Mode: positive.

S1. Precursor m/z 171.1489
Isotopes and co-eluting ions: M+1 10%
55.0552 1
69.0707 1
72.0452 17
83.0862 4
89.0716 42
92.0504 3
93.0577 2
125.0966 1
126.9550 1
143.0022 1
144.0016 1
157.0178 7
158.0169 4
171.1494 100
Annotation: Tentatively 3-Cyclohexyl-1,1-dimethylurea, CN(C)C(=O)NC1CCCCC1 (C9H18N2O, [M+H]+). It comes off at 1301 s. Collision energy 30.
Ranked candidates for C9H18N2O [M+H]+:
3-Cyclohexyl-1,1-dimethylurea, CN(C)C(=O)NC1CCCCC1 0.64
other 0.36

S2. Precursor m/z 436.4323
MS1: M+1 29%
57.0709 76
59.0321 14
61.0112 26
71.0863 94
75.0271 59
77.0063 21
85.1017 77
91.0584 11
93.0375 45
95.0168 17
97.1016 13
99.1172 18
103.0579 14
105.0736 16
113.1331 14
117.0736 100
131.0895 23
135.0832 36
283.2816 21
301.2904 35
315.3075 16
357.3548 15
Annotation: By mass alone: 113.1331 C8H17+, 99.1172 C7H15+, 97.1016 C7H13+, 85.1017 C6H13+, 71.0863 C5H11+. It comes off at 1301 s. Collision energy 30.

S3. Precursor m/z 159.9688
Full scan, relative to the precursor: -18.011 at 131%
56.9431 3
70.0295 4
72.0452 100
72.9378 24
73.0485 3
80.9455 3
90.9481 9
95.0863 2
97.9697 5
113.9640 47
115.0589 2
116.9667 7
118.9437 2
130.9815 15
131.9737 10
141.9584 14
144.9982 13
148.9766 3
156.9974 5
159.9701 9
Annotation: Reads as inorganic or metal-containing ion. It comes off at 1301 s. Collision energy 30.

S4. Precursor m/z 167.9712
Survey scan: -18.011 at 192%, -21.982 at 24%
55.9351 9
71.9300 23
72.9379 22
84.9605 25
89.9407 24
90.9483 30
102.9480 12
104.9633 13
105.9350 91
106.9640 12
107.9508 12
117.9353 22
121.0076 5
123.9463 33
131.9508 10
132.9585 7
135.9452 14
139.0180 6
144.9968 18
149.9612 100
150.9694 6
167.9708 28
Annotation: Reads as inorganic or metal-containing ion. It comes off at 1301 s. Collision energy 30.

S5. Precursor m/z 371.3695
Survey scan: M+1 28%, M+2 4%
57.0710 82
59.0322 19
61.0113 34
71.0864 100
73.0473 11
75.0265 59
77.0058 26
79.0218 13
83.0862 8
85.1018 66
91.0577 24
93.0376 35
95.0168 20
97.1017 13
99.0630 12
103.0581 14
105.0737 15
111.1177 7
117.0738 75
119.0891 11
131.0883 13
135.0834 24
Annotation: By mass alone: 111.1177 C8H15+, 97.1017 C7H13+, 85.1018 C6H13+, 83.0862 C6H11+. It comes off at 1301 s. Collision energy 30.

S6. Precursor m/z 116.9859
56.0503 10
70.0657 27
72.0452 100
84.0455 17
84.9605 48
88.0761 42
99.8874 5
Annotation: Precursor loses CH4O to 84.9605. It comes off at 1301 s. Collision energy 30.

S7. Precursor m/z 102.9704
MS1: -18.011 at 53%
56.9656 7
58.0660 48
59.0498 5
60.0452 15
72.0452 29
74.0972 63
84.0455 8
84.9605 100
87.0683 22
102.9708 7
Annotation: Precursor loses H2O to 84.9605. It comes off at 1301 s. Collision energy 30.

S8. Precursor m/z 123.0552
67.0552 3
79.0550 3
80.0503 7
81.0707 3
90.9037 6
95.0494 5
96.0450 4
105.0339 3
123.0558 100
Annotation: Tentatively Nicotinamide, NC(=O)c1cccnc1 (C6H6N2O, [M+H]+). It comes off at 1301 s. Collision energy 30.

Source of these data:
Source: Homo sapiens
Mass spectrometer: Agilent 6545 QTOF
Strain: MDA-MB-231
Extract: 80% methanol
Genotype: control (empty vector)
Material: breast cancer cells
Sample: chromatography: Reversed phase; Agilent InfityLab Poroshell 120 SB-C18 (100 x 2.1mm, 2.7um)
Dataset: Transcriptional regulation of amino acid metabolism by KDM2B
